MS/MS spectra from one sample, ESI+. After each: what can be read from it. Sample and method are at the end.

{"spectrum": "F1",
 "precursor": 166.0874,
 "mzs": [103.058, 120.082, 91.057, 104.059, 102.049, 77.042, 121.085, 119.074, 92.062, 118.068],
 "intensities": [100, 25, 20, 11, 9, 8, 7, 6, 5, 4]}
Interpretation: Tentative composition C9H12NO2+. Some main peaks are unassigned, so the spectrum may be mixed. Retention time: 26 s.

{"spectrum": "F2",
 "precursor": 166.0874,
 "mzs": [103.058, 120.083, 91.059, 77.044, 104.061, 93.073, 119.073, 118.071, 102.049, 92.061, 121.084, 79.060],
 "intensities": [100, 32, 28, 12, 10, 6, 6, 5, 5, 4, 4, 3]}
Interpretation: Tentative composition C9H12NO2+. Some main peaks are unassigned, so the spectrum may be mixed. Retention time: 27 s.

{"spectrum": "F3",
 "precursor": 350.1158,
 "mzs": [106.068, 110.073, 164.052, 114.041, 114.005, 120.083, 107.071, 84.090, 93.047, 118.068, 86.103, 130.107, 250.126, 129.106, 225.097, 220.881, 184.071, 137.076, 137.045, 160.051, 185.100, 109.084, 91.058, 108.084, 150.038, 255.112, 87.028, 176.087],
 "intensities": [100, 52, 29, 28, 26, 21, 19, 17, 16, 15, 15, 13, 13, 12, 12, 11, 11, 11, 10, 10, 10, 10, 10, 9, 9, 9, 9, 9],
 "label": ["C4H12NS+", "", "C9H10NS+", "", "C3H2N2O3+•", "C5H14NS+", "", "", "C2H9N2S+", "C5H12NS+", "", "", "C14H20NOS+ (loss of C2N2O3)", "", "", "", "C7H10N3O3+", "", "", "", "C10H17OS+", "", "C4H11S+", "", "C8H8NS+", "C15H15N2O2+ (loss of CH5NO2S)", "", ""]}
Interpretation: Tentatively Ampicillin, CC1(C)SC2C(NC(=O)C(N)c3ccccc3)C(=O)N2C1C(=O)O or a related isomer (C16H19N3O4S, [M+H]+). Retention time: 172 s.
Ranked candidates for C16H19N3O4S [M+H]+: Ampicillin, CC1(C)SC2C(NC(=O)C(N)c3ccccc3)C(=O)N2C1C(=O)O (64%); cephradine, CC1=C(C(=O)O)N2C(=O)C(NC(=O)C(N)C3=CCC=CC3)C2SC1 (16%); CC1(C)SC(=O)C(NC(=O)C(N)c2ccccc2)=CNC1C(=O)O (6%); Penicillin T, CC1(C)SC2C(NC(=O)Cc3ccc(N)cc3)C(=O)N2C1C(=O)O (4%); CC1(C)SC(C2NC(=O)C(c3ccccc3)NC2=O)NC1C(=O)O (4%); not listed (6%)

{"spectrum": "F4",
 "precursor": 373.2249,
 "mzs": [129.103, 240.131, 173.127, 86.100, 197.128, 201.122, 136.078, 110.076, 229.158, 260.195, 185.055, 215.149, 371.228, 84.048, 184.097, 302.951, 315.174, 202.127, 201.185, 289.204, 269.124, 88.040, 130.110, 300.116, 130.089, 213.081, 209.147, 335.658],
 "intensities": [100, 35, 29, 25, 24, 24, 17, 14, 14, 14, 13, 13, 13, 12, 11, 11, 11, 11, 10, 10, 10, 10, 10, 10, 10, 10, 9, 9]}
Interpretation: By mass alone: 88.040 C3H6NO2+. Retention time: 173 s.

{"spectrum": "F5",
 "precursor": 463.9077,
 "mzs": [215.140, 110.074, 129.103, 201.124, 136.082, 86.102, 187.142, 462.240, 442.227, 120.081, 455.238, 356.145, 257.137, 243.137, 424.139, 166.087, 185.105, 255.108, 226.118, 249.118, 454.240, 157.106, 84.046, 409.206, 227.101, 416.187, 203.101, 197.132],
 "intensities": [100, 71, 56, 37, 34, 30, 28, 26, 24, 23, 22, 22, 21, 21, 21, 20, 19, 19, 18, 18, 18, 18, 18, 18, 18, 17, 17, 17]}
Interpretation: By mass alone: 120.081 C8H10N+. Possible markers: 120.081 (phenylalanine immonium). Retention time: 180 s.

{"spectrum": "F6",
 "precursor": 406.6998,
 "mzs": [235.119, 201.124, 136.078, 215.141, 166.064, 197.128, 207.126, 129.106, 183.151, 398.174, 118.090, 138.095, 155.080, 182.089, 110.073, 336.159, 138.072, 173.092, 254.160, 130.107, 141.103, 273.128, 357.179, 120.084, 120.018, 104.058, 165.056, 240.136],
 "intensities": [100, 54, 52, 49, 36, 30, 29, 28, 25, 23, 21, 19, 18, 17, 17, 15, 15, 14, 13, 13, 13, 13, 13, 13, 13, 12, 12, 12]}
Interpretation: By mass alone: 141.103 C7H13N2O+. Retention time: 184 s.

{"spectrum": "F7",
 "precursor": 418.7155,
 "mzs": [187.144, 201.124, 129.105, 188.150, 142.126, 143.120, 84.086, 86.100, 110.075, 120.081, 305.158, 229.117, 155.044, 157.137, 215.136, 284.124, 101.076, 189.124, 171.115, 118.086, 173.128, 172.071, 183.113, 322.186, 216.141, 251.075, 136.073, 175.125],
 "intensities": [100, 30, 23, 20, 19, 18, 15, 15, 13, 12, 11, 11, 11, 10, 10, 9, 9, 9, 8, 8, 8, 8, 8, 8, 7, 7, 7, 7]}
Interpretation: By mass alone: 120.081 C8H10N+, 118.086 C5H12NO2+. Retention time: 187 s.

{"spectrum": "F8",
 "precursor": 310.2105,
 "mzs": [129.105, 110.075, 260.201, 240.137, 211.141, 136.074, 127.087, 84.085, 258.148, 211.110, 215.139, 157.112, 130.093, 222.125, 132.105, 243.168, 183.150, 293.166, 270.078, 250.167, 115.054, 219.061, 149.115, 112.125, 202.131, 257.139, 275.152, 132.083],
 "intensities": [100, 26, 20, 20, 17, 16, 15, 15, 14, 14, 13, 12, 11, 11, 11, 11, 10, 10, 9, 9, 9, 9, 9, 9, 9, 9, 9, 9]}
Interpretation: By mass alone: 127.087 C6H11N2O+. Retention time: 195 s.

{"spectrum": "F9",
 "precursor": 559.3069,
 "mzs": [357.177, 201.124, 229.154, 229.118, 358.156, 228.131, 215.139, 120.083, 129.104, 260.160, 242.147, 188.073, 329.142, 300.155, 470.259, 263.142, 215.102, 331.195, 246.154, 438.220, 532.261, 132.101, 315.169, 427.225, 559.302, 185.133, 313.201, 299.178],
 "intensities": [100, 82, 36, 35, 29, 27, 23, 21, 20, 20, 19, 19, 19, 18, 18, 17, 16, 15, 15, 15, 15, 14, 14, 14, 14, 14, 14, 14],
 "label": ["C15H25N4O6+", "C12H15N3+•", "C11H21N2O3+", "", "C10H24N5O9+", "C5H18N5O5+", "C10H19N2O3+", "", "", "C11H22N3O4+", "", "", "", "C13H22N3O5+", "C21H36N5O7+ (loss of C3H7NO2)", "C19H19O+", "", "C14H27N4O5+", "C9H20N5O3+", "", "", "C6H14NO2+", "C15H25NO6+•", "", "precursor", "C14H17+", "C17H29O5+", ""]}
Interpretation: Tentative composition C24H43N6O9+. This scan alone may not settle the call. Retention time: 197 s.

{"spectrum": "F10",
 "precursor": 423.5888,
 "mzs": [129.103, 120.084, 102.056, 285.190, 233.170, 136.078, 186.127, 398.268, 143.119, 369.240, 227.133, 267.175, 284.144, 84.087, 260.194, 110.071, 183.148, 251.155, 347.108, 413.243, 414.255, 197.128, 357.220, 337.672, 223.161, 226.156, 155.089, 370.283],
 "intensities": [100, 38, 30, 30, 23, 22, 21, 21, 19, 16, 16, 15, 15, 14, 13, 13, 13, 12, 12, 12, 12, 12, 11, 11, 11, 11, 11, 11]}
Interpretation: By mass alone: 143.119 C7H15N2O+, 129.103 C6H13N2O+. Retention time: 202 s.

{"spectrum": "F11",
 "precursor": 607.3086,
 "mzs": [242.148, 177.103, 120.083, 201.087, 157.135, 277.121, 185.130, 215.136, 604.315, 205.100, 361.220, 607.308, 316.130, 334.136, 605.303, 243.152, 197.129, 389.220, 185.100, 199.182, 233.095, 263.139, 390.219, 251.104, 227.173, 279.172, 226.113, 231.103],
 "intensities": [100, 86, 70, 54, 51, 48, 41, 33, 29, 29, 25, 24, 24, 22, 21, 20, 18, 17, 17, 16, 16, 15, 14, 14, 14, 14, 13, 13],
 "label": ["", "C10H13N2O+", "", "", "", "", "", "", "", "C16H13+", "", "", "", "C11H20N5O7+", "", "", "C10H17N2O2+", "", "", "", "C17H13O+", "C14H19N2O3+", "", "", "", "", "C5H16N5O5+", ""]}
Interpretation: C28H43N6O9+; most likely C28H42N6O9 as [M+H]+. No structure assigned. Retention time: 210 s.

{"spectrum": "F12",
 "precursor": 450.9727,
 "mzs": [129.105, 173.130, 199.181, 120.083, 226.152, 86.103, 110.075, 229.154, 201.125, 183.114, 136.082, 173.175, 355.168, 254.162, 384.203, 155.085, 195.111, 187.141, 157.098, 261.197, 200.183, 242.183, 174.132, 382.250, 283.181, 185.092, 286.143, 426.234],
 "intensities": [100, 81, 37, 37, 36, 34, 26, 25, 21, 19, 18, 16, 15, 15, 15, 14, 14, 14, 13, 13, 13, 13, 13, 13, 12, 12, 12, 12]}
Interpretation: By mass alone: 173.175 C8H21N4+, 155.085 C12H11+. Retention time: 212 s.

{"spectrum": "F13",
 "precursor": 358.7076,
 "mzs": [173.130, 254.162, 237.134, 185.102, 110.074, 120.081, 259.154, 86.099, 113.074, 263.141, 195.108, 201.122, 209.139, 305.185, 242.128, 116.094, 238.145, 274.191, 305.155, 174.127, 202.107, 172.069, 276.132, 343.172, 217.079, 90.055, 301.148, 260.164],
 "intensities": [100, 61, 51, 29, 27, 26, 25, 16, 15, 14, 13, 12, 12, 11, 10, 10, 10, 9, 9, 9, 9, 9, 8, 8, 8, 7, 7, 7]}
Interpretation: By mass alone: 120.081 C8H10N+, 90.055 C3H8NO2+. Possible markers: 120.081 (phenylalanine immonium). Retention time: 213 s.

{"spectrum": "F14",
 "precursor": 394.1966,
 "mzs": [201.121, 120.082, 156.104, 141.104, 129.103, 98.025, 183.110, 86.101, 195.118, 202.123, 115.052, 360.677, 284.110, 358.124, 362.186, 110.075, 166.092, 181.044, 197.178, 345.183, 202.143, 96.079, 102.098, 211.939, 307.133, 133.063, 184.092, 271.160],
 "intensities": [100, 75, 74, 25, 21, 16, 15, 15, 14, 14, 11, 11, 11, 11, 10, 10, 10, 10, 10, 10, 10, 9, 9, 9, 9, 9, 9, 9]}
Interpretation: Tentative composition C19H28N3O6+. This scan alone may not settle the call. Some main peaks are unassigned, so the spectrum may be mixed. Retention time: 215 s.

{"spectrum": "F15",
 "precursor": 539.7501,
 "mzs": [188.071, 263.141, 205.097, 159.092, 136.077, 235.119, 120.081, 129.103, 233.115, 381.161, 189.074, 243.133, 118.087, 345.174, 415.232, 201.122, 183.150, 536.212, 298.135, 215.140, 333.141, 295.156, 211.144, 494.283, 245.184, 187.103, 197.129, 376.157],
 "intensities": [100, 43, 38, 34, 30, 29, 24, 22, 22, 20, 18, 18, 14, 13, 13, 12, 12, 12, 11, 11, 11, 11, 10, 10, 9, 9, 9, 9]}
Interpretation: By mass alone: 120.081 C8H10N+, 118.087 C5H12NO2+. Possible markers: 120.081 (phenylalanine immonium). Retention time: 216 s.

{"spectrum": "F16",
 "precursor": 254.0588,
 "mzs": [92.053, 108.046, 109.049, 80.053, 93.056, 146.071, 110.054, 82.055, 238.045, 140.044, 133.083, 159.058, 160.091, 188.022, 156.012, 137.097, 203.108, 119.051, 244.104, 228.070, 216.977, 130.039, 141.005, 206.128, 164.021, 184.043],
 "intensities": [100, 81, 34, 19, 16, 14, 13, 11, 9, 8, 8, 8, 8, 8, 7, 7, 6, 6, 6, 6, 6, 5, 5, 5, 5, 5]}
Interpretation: C10H12N3O3S+; most likely C10H11N3O3S as [M+H]+. No structure assigned. Retention time: 217 s.

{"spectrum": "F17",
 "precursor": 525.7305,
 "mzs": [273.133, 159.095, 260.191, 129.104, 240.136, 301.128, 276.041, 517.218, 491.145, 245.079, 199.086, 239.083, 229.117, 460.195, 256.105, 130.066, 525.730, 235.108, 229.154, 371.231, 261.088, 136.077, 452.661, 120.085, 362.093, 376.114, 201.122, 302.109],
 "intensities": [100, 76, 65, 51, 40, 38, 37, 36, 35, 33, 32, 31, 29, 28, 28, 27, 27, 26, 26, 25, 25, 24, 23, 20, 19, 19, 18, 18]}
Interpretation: By mass alone: 136.077 C8H10NO+. Possible markers: 136.077 (tyrosine immonium). Retention time: 218 s.

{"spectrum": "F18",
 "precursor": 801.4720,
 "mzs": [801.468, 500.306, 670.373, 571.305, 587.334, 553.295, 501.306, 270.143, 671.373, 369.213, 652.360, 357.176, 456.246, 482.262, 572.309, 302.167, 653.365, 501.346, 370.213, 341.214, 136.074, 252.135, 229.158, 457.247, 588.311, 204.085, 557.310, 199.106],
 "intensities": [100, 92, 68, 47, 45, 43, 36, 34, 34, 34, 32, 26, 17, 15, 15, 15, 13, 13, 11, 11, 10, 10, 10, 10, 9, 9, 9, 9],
 "label": ["precursor", "", "", "", "", "", "", "", "", "", "", "", "", "", "", "", "", "", "", "", "", "", "C16H21O+", "C17H37N4O10+", "C27H46N3O11+", "", "C21H45N6O11+", "C9H15N2O3+"]}
Interpretation: Tentative composition C36H65N8O12+. Retention time: 226 s.

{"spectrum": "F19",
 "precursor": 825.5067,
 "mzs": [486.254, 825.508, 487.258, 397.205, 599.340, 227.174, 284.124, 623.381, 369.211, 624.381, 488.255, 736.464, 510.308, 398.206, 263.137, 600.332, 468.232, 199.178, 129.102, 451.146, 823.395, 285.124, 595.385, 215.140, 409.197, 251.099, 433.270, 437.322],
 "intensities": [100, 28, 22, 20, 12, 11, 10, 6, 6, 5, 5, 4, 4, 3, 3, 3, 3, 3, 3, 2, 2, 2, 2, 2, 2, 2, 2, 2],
 "label": ["", "precursor", "", "", "", "C12H23N2O2+", "", "", "", "", "C17H38N5O11+", "C36H62N7O9+ (loss of C3H7NO2)", "", "", "", "", "", "", "", "", "", "", "", "", "", "", "", ""]}
Interpretation: Tentative composition C39H69N8O11+. Retention time: 246 s.

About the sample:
Source: Homo sapiens
Acquired on: maXis
Study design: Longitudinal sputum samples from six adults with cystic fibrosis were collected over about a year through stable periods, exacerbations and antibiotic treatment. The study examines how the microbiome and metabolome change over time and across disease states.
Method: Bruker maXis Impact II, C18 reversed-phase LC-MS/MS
Clinical group: cystic fibrosis
Material: sputum
Extract: ethyl acetate and methanol
Data set: Longitudinal CF Sputum Samples
Keywords: Cystic Fibrosis
MassIVE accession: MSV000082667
